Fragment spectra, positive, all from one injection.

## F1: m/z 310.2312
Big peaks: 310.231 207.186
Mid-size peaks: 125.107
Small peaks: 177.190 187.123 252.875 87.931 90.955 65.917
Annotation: Tentatively N,N'-dicyclohexylthiomorpholine-4-carboximidamide, C1CCC(N=C(NC2CCCCC2)N2CCSCC2)CC1 (C17H31N3S, [M+H]+). A better scan would help confirm this. RT = 15.7 min CE 21.
Peak formulas, by exact mass: 310.231 = precursor; 207.186 = C13H23N2+; 125.107 = C7H13N2+
Candidates for C17H31N3S [M+H]+, with the chance of each: N,N'-dicyclohexylthiomorpholine-4-carboximidamide, C1CCC(N=C(NC2CCCCC2)N2CCSCC2)CC1, p=0.52; something else, p=0.48

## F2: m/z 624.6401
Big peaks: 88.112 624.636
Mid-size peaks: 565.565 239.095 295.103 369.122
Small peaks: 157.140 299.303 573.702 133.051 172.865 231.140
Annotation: Mass differences fit C3H9N to 565.565. Tentative formulas, best first: C39H82N3O2+ (35% of fragment height). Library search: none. RT = 15.8 min CE 21.

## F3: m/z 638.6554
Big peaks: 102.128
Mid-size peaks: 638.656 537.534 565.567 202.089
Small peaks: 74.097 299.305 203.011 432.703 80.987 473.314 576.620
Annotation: Tentative formulas, best first: C40H84N3O2+ (66% of fragment height). If C40H84N3O2+: fragments: 576.620 C38H78N3+, 565.567 C36H73N2O2+, 537.534 C34H69N2O2+, 299.305 C18H39N2O+, 102.128 C6H16N+, 74.097 C4H12N+. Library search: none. RT = 15.7 min CE 21.

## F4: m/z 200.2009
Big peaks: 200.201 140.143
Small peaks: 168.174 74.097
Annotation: Ion C12H26NO+, likely [M+H]+ of C12H25NO; structure open. RT = 15.7 min CE 21.
Peak formulas, by exact mass: 200.201 = precursor; 140.143 = C9H18N+

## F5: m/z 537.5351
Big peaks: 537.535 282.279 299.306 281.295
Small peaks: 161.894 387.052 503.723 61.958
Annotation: [M+H]+ of C34H68N2O2; probably N-[2-(hexadecanoylamino)ethyl]hexadecanamide, CCCCCCCCCCCCCCCC(=O)NCCNC(=O)CCCCCCCCCCCCCCC or a near isomer. Likely class: Fatty Acyls. RT = 15.8 min CE 21.
Peak formulas, by exact mass: 537.535 = precursor; 299.306 = C18H39N2O+; 282.279 = C18H36NO+; 281.295 = C18H37N2+
Candidates for C34H68N2O2 [M+H]+, with the chance of each: N-[2-(hexadecanoylamino)ethyl]hexadecanamide, CCCCCCCCCCCCCCCC(=O)NCCNC(=O)CCCCCCCCCCCCCCC, p=0.72; 2-hexyl-N-[2-(2-hexyldecanoylamino)ethyl]decanamide, CCCCCCCCC(CCCCCC)C(=O)NCCNC(=O)C(CCCCCC)CCCCCCCC, p=0.04; something else, p=0.24

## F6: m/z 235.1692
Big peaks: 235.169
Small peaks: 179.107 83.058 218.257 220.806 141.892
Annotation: Best ion formula, uncertain: C15H23O2+. RT = 15.8 min CE 21.

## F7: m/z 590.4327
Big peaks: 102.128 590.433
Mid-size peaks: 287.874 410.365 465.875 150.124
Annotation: No confident formula. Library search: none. RT = 15.8 min CE 21.

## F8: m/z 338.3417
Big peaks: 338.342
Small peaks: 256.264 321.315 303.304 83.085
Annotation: Ion C22H44NO+, likely [M+H]+ of C22H43NO; structure open. RT = 15.7 min CE 21.
Peak formulas, by exact mass: 338.342 = precursor; 321.315 = C22H41O+; 303.304 = C22H39+; 256.264 = C16H34NO+; 83.085 = C6H11+
Candidates for C22H43NO [M+H]+, with the chance of each: N-cyclohexylhexadecanamide, CCCCCCCCCCCCCCCC(=O)NC1CCCCC1, p=0.11; something else, p=0.89

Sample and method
Organism: Homo sapiens; human cytomegalovirus
Mass spectrometer: Thermo Orbitrap Exploris 240
Preparation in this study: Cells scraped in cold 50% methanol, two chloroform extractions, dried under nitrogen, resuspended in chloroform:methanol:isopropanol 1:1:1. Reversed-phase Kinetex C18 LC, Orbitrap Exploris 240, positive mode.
Material: cultured primary fibroblast cells
Time: 72 hours post infection
Strain: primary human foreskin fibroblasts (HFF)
Method: positive mode, reversed phase C18
Treatment: HCMV infection with vehicle (water)
Dataset: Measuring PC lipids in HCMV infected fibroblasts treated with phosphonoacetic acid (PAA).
